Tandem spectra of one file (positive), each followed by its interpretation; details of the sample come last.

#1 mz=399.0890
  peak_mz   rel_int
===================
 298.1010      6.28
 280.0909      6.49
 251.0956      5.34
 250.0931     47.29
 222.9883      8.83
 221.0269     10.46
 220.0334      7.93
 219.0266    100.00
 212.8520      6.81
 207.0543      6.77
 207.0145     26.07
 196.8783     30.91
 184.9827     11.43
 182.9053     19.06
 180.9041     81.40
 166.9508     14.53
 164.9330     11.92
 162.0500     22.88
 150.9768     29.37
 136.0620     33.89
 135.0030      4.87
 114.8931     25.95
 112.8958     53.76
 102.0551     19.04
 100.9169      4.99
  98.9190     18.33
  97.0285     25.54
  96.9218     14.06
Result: Precursor loses C6H12O6 to 219.0266. By mass alone: 102.0551 C4H8NO2+. No confident formula. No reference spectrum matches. Elutes at 0.4 min.

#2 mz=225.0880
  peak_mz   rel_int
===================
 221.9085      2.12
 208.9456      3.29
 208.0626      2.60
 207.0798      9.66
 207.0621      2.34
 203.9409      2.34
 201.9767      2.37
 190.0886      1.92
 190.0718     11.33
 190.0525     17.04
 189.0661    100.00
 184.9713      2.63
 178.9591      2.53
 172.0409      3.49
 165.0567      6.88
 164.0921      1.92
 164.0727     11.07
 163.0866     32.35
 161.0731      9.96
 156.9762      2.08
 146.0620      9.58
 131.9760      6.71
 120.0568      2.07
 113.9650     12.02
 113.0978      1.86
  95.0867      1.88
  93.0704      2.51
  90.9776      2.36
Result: Precursor loses 2 H2O to 189.0661. Tentative formulas, best first: C10H13N2O4+ (score 0.47, explains 29%). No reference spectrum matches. Elutes at 1.3 min.

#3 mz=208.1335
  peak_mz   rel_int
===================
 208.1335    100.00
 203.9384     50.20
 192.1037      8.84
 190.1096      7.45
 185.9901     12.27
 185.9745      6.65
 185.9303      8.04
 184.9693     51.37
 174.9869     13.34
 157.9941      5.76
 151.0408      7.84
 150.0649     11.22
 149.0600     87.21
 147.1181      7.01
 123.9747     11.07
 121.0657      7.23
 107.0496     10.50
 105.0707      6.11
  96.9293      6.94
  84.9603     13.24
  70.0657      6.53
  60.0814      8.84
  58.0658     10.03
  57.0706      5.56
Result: Best ion formula, uncertain: C12H18NO2+. Elutes at 1.5 min.

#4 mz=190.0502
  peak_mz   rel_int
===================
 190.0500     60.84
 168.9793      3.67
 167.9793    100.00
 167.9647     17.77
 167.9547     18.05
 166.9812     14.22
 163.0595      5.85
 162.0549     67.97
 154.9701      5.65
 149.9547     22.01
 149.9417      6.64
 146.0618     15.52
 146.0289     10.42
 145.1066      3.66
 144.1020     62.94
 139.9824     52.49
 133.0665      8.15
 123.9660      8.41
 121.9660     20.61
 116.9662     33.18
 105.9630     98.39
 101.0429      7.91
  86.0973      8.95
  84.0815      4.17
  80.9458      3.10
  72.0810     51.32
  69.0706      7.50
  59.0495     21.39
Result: Best ion formula, uncertain: C10H8NO3+. The call may need more than this one scan. Some main peaks are unassigned, so the spectrum may be mixed. Elutes at 1.6 min.

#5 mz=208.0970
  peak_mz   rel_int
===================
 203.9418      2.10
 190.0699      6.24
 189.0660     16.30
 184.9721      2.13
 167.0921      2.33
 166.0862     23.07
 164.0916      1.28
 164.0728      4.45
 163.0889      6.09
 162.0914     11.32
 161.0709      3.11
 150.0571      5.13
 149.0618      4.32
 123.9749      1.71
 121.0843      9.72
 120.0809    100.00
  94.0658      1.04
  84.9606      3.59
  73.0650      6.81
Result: Likely N-acetylphenylalanine, CC(=O)NC(Cc1ccccc1)C(=O)O (C11H13NO3, [M+H]+). Likely class: Carboxylic acids and derivatives. Elutes at 2.0 min.
Ranked candidates for C11H13NO3 [M+H]+: N-acetylphenylalanine, CC(=O)NC(Cc1ccccc1)C(=O)O: 0.85 | something else: 0.15
Fragment ions: m/z 166.0862 C9H12NO2+ | m/z 162.0914 C10H12NO+ | m/z 120.0809 C8H10N+ phenylalanine immonium | m/z 73.0650 C4H9O+

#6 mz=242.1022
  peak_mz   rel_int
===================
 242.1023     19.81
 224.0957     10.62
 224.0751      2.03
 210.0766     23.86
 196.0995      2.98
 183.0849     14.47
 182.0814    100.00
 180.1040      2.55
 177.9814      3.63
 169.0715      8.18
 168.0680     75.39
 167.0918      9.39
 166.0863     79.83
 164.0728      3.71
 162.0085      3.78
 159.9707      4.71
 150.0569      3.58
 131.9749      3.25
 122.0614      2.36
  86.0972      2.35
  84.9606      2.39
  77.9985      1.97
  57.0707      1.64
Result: Precursor loses CH4O to 210.0766, C2H4O2 to 182.0814. No confident formula. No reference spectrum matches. Elutes at 2.2 min.

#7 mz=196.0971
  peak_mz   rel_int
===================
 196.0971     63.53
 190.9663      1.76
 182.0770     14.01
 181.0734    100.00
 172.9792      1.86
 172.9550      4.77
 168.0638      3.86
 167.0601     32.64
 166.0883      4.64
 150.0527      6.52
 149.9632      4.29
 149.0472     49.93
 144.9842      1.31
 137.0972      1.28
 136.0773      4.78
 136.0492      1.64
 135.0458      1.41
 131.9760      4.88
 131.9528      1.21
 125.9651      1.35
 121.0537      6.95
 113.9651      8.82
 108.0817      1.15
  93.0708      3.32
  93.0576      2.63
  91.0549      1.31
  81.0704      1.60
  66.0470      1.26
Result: C10H14NO3+; most likely C10H13NO3 as [M+H]+. No structure assigned. Likely class: Benzene and substituted derivatives. Elutes at 2.3 min.
Fragment ions: m/z 196.0971 precursor | m/z 181.0734 C9H11NO3+• | m/z 149.0472 C8H7NO2+•

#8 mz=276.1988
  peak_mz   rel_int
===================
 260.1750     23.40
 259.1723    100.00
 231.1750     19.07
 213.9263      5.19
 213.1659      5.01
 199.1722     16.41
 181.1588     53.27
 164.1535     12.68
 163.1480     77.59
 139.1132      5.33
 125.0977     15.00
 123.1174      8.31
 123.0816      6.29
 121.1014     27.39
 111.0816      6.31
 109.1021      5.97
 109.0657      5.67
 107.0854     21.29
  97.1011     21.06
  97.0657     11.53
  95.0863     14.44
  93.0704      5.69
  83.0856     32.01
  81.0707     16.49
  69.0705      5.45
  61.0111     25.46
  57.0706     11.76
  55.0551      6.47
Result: Precursor loses NH3 to 259.1723. Tentative formulas, best first: C14H30NO2S+ (score 0.80, explains 78%). If right, neutral C14H29NO2S, [M+H]+. Under C14H30NO2S+: peaks explained: 259.1723 C14H27O2S+, 213.1659 C13H25S+, 181.1588 C12H21O+, 163.1480 C12H19+, 123.1174 C9H15+, 123.0816 C8H11O+, 121.1014 C9H13+, 111.0816 C7H11O+, 109.1021 C8H13+, 109.0657 C7H9O+, 107.0854 C8H11+, 97.1011 C7H13+, 97.0657 C6H9O+, 95.0863 C7H11+, 93.0704 C7H9+, 83.0856 C6H11+, 81.0707 C6H9+, 69.0705 C5H9+, 61.0111 C2H5S+, 57.0706 C4H9+, 55.0551 C4H7+. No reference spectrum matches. Elutes at 2.7 min.

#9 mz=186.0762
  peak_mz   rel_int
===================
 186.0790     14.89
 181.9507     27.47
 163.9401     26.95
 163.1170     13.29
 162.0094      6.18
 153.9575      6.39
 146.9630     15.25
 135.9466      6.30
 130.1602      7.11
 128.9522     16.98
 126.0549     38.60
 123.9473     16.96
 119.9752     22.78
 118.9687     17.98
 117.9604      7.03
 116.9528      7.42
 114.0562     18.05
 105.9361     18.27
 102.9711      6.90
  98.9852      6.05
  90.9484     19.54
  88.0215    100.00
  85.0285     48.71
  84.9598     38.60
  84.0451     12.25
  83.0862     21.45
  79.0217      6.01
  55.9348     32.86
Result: Best ion formula, uncertain: C8H12NO4+. This ion alone may not settle the call. Some main peaks are unassigned, so the spectrum may be mixed. Elutes at 2.7 min.

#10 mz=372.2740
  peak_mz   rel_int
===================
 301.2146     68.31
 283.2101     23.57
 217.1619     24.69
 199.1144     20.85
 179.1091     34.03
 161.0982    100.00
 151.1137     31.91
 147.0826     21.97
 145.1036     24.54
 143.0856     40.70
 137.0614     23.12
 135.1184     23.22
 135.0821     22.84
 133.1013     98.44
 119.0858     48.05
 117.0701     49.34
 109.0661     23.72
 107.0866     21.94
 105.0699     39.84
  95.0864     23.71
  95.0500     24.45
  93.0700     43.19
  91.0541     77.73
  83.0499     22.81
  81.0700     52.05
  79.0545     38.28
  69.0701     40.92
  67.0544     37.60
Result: C20H38NO5+; most likely C20H34O5 as [M+NH4]+. No structure assigned. Elutes at 2.7 min.
Fragment ions: m/z 301.2146 C20H29O2+ | m/z 143.0856 C11H11+ | m/z 133.1013 C10H13+ | m/z 119.0858 C9H11+ | m/z 117.0701 C9H9+ | m/z 107.0866 C8H11+ | m/z 105.0699 C8H9+ | m/z 95.0864 C7H11+ | m/z 95.0500 C6H7O+ | m/z 93.0700 C7H9+ | m/z 91.0541 C7H7+ | m/z 83.0499 C5H7O+ | m/z 81.0700 C6H9+ | m/z 79.0545 C6H7+ | m/z 69.0701 C5H9+ | m/z 67.0544 C5H7+

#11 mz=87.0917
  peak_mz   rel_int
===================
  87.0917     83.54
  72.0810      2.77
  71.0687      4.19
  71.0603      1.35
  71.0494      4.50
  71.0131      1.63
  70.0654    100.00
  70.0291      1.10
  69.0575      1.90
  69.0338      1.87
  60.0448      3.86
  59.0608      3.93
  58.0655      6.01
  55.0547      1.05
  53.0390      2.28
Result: [M+H]+ of C4H10N2; best candidate, uncertain: Piperazine, C1CNCCN1. Elutes at 2.8 min.
Ranked candidates for C4H10N2 [M+H]+: Piperazine, C1CNCCN1: 0.69 | pyrrolidin-3-amine, NC1CCNC1: 0.04 | something else: 0.27
Fragment ions: m/z 87.0917 precursor | m/z 70.0654 C4H8N+ | m/z 58.0655 C3H8N+

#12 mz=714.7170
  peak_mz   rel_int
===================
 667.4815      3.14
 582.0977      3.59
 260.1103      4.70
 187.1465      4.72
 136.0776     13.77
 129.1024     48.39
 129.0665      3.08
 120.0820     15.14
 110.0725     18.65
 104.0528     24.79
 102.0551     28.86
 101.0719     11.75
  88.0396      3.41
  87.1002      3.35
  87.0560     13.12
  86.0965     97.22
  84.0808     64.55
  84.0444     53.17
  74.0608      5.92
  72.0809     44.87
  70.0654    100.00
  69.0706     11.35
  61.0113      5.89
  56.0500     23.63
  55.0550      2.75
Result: By mass alone: 120.0820 C8H10N+, 102.0551 C4H8NO2+, 101.0719 C4H9N2O+, 87.0560 C3H7N2O+, 86.0965 C5H12N+, 84.0808 C5H10N+, 84.0444 C4H6NO+, 74.0608 C3H8NO+, 72.0809 C4H10N+, 70.0654 C4H8N+, 69.0706 C5H9+, 56.0500 C3H6N+. Tentative formulas, best first: C48H92NO2+ (score 0.25, explains 68%). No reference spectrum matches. Elutes at 2.9 min.

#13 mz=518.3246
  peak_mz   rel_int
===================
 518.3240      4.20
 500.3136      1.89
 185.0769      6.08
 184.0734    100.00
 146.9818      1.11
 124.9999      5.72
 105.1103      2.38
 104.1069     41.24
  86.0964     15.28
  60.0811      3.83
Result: Best ion formula, uncertain: C24H50NNaO7P+. Likely class: Glycerophospholipids. This ion alone may not settle the call. Elutes at 3.2 min.
Fragment ions: m/z 518.3240 precursor | m/z 104.1069 C5H14NO+ | m/z 86.0964 C5H12N+

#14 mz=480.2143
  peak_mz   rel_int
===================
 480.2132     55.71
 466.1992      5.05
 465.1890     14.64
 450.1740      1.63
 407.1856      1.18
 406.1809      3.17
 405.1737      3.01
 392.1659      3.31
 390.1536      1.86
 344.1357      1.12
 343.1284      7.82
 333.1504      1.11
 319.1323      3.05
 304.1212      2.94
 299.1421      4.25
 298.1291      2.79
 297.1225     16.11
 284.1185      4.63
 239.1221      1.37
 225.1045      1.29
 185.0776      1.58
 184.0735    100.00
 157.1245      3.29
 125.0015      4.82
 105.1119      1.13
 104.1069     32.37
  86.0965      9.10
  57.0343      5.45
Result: By mass alone: 104.1069 C5H14NO+, 86.0965 C5H12N+, 57.0343 C3H5O+. No confident formula. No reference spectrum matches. Elutes at 3.2 min.

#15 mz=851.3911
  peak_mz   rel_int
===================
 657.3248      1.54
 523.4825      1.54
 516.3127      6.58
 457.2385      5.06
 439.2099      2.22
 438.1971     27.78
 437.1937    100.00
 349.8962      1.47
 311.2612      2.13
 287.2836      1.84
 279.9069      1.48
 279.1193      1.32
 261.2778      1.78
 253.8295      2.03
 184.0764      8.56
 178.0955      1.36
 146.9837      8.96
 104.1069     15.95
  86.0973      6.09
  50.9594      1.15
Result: Best ion formula, uncertain: C48H60NaO12+. Elutes at 3.2 min.

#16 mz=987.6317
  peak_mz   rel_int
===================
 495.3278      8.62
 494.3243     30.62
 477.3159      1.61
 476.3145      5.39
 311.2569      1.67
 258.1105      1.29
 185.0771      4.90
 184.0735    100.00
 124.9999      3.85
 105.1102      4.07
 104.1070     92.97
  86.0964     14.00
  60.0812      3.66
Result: Best ion formula, uncertain: C48H97N2O14P2+. Likely class: Glycerophospholipids. Elutes at 3.3 min.
Fragment ions: m/z 184.0735 C5H15NO4P+ | m/z 104.1070 C5H14NO+ | m/z 86.0964 C5H12N+

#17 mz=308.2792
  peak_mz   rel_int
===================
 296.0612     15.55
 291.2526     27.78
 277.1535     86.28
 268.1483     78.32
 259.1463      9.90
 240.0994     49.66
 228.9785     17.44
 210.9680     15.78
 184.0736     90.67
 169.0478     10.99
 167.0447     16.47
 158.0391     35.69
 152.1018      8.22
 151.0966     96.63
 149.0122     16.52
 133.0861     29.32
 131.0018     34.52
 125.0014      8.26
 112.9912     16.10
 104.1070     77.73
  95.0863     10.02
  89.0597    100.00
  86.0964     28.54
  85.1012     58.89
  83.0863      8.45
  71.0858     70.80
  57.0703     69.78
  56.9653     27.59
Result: Precursor loses NH3 to 291.2526. By mass alone: 104.1070 C5H14NO+, 95.0863 C7H11+, 89.0597 C4H9O2+, 86.0964 C5H12N+, 85.1012 C6H13+, 83.0863 C6H11+, 71.0858 C5H11+, 57.0703 C4H9+. No confident formula. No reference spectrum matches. Elutes at 3.6 min.

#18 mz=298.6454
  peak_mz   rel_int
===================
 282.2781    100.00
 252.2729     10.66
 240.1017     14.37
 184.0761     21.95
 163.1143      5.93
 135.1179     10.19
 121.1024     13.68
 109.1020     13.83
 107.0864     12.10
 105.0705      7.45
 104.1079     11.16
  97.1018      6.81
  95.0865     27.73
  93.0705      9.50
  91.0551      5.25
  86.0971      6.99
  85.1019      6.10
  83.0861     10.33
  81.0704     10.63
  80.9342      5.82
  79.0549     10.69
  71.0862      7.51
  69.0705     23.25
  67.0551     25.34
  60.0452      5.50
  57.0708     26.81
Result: By mass alone: 97.1018 C7H13+, 95.0865 C7H11+, 93.0705 C7H9+, 91.0551 C7H7+, 86.0971 C5H12N+, 85.1019 C6H13+, 83.0861 C6H11+, 81.0704 C6H9+, 79.0549 C6H7+, 71.0862 C5H11+, 69.0705 C5H9+, 67.0551 C5H7+, 60.0452 C2H6NO+, 57.0708 C4H9+. No confident formula. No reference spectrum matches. Elutes at 3.8 min.

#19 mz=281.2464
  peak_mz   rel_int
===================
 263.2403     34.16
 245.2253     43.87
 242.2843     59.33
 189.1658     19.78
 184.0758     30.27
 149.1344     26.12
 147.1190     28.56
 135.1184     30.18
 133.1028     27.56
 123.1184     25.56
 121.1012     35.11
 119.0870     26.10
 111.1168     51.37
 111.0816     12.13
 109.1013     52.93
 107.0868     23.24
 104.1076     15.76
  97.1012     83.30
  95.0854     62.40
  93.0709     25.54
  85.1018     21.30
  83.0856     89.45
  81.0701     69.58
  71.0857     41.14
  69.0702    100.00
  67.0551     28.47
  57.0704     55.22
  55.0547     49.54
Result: Precursor loses 2 H2O to 245.2253. By mass alone: 121.1012 C9H13+, 111.1168 C8H15+, 109.1013 C8H13+, 97.1012 C7H13+, 95.0854 C7H11+, 85.1018 C6H13+, 83.0856 C6H11+, 81.0701 C6H9+, 71.0857 C5H11+, 69.0702 C5H9+, 67.0551 C5H7+, 57.0704 C4H9+, 55.0547 C4H7+. No confident formula. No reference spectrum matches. Elutes at 4.0 min.

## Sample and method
Sample origin: Mus musculus
Acquired on: Q-Exactive
Preparation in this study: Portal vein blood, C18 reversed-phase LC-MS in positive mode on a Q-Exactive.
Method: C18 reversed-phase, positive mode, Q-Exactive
Treatment: intermittent hypoxia (IHH)
Material: portal vein blood
Time: 4 weeks
Genotype: LDLR knockout
Medium: high-fat diet
Latitude and longitude as deposited: 32.84 N, 117.26 W
Data set: Mouse Blood Metabolites
Accession: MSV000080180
